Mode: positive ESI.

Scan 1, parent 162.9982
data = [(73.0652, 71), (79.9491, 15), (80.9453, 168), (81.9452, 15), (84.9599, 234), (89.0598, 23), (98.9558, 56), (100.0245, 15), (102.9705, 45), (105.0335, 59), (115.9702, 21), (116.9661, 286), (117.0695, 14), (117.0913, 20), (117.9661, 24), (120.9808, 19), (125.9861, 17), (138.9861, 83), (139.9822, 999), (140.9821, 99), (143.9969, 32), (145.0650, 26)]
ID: Likely inorganic or metal-containing ion. (p = 0.80). Retention 0.8 min.

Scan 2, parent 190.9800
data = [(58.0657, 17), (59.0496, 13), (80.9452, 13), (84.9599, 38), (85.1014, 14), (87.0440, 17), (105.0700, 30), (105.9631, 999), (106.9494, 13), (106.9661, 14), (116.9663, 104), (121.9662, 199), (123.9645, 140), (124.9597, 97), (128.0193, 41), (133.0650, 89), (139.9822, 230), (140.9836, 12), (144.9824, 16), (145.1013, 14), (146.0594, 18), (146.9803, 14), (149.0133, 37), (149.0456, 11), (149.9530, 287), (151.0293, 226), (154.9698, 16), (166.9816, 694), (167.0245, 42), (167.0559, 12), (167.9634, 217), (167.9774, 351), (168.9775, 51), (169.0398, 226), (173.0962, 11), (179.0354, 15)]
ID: Likely inorganic or metal-containing ion. (p = 0.80). Retention 0.8 min.

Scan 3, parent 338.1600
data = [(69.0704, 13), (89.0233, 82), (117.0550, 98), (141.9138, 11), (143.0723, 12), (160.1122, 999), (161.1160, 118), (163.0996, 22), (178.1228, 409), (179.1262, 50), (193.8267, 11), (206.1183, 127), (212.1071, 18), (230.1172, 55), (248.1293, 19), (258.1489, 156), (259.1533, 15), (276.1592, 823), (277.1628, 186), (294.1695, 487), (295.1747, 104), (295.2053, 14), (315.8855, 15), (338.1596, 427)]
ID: C17H24NO6+; most likely C17H23NO6 as [M+H]+. No structure assigned. (p = 0.73). Retention 0.8 min.
Peak assignments: 89.0233: C3H5O3+; 117.0550: C5H9O3+; 160.1122: C11H14N+; 178.1228: C11H16NO+; 206.1183: C12H16NO2+; 230.1172: C14H16NO2+; 258.1489: C16H20NO2+ (CH4O4 lost); 276.1592: C16H22NO3+ (CH2O3 lost); 294.1695: C16H24NO4+ (CO2 lost); 338.1596: precursor

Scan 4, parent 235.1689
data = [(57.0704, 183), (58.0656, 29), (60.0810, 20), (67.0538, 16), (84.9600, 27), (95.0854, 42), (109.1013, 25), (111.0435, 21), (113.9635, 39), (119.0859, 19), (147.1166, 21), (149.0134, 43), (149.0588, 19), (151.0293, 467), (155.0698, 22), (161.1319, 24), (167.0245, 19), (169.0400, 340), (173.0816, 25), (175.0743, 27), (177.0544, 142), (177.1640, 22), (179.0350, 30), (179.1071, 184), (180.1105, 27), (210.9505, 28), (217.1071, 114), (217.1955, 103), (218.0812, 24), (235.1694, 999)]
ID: C15H23O2+; most likely C15H22O2 as [M+H]+. No structure assigned. Retention 0.8 min.

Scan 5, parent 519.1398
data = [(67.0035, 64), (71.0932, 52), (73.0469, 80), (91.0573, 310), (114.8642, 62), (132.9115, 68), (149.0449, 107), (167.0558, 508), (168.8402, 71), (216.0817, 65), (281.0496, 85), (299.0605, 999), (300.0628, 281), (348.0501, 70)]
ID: Likely siloxane background ion. (p = 0.95). Retention 0.8 min.

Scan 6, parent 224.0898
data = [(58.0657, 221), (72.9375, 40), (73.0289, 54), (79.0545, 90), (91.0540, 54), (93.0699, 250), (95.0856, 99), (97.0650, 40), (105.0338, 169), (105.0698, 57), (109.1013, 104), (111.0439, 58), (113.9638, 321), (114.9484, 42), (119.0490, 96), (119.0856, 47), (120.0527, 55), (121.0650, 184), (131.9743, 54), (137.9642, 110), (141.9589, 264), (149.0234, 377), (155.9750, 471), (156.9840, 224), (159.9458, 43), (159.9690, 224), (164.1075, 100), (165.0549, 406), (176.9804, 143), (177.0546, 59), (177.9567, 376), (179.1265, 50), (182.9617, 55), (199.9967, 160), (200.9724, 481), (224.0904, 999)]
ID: Tentative composition C9H15NNaO4+. Another ion of the same compound would help confirm this. Retention 0.9 min.

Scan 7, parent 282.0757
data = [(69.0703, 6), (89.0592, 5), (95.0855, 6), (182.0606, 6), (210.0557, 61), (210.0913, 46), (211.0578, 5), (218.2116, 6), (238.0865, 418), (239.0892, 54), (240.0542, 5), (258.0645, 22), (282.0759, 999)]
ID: C16H12NO4+; most likely C16H11NO4 as [M+H]+. No structure assigned. (p = 0.82). Retention 0.9 min.
Peak assignments: 210.0557: C13H8NO2+ (C3H4O2 lost); 210.0913: C14H12NO+ (C2O3 lost); 238.0865: C15H12NO2+ (CO2 lost); 282.0759: precursor

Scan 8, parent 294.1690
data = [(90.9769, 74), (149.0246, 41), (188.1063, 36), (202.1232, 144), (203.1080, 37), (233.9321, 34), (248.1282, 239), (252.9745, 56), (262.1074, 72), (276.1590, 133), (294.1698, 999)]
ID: Tentative composition C16H24NO4+. This scan alone may not settle the call. (p = 0.59). Retention 0.9 min.
Peak assignments: 188.1063: C12H14NO+; 202.1232: C13H16NO+ (C3H8O3 lost); 203.1080: C13H15O2+ (C3H9NO2 lost); 248.1282: C14H18NO3+ (C2H6O lost); 276.1590: C16H22NO3+ (H2O lost); 294.1698: precursor

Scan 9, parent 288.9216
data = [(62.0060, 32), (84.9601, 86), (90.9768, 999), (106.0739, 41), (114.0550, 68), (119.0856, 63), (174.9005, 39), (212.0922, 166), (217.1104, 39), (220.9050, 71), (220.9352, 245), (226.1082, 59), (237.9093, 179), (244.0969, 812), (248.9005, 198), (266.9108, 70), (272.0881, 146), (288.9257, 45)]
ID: Likely inorganic or metal-containing ion. This scan alone may not settle the call. (p = 0.77). Retention 0.9 min.

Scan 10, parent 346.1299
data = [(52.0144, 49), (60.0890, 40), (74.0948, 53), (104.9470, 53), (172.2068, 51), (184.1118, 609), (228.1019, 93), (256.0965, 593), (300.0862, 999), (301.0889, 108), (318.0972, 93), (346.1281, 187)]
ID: C18H20NO6+; most likely C18H19NO6 as [M+H]+. No structure assigned. (p = 0.77). Retention 0.9 min.
Peak assignments: 184.1118: C13H14N+; 228.1019: C14H14NO2+; 256.0965: C15H14NO3+ (C3H6O3 lost); 300.0862: C16H14NO5+ (C2H6O lost); 318.0972: C16H16NO6+ (C2H4 lost); 346.1281: precursor

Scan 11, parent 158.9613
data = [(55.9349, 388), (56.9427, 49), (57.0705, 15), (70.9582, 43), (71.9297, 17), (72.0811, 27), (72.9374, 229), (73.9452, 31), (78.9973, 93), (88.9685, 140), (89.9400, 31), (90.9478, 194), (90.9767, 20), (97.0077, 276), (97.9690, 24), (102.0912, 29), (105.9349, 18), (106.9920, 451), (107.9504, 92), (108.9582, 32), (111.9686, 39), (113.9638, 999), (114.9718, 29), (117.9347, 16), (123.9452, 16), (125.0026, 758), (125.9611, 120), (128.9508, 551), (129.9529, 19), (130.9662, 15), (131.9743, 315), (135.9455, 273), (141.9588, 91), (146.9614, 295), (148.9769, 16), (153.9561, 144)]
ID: Likely inorganic or metal-containing ion. (p = 0.80). Retention 0.9 min.

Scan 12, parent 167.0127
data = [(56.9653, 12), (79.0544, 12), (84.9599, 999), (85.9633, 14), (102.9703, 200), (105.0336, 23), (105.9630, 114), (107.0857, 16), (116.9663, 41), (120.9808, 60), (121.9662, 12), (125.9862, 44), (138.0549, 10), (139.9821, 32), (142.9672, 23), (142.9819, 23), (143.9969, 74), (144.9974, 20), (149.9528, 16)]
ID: Likely inorganic or metal-containing ion. (p = 0.80). Retention 1.0 min.

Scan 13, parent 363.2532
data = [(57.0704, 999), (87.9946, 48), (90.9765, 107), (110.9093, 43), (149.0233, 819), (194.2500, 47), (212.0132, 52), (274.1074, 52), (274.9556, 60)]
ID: C22H35O4+; most likely C22H34O4 as [M+H]+. No structure assigned. Likely class: Benzene and substituted derivatives. (p = 0.71). Retention 1.0 min.
Chance of each structure for C22H34O4 [M+H]+: Diisoheptyl phthalate, CC(C)CCCCOC(=O)c1ccccc1C(=O)OCCCCC(C)C: 23%; Diheptyl phthalate, CCCCCCCOC(=O)c1ccccc1C(=O)OCCCCCCC: 18%; not listed: 59%
Peak assignments: 57.0704: C4H9+; 149.0233: C8H5O3+

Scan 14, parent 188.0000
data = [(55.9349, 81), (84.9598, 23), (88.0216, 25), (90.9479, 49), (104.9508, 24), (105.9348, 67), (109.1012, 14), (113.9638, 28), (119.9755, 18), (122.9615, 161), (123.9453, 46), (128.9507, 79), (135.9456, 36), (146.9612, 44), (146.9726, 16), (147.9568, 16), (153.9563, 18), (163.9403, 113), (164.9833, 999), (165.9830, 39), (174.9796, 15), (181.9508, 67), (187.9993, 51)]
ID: Likely inorganic or metal-containing ion. (p = 0.80). Retention 1.0 min.

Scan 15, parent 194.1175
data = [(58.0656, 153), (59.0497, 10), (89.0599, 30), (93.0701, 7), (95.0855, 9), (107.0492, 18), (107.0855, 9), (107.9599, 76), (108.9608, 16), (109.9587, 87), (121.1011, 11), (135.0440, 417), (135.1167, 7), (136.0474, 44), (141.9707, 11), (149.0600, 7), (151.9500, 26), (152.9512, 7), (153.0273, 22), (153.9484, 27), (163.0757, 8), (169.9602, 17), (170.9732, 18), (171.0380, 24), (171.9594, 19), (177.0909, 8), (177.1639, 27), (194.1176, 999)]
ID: C11H16NO2+; most likely C11H15NO2 as [M+H]+. No structure assigned. (p = 0.90). Retention 1.0 min.
Peak assignments: 58.0656: C3H8N+; 107.0492: C7H7O+ (C4H9NO lost); 135.0440: C8H7O2+ (C3H9N lost); 194.1176: precursor

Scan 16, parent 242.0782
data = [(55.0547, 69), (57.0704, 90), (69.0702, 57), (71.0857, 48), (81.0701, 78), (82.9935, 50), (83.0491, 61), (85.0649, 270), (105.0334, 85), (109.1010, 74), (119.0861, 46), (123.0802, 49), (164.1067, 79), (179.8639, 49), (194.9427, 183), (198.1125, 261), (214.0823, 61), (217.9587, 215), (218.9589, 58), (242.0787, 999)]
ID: The ion is C12H13NNaO3+. Another ion of the same compound would help confirm this. Retention 1.0 min.

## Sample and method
Acquired on: Q Exactive
Sample metadata: material: sulfa drug standard mix (sulfamethazine, sulfamethizole, sulfachloropyridazine, amitriptyline, coumarin 314); run type: standard
Title: ONR RatStudy
Keywords: Sleep Deprivation
MassIVE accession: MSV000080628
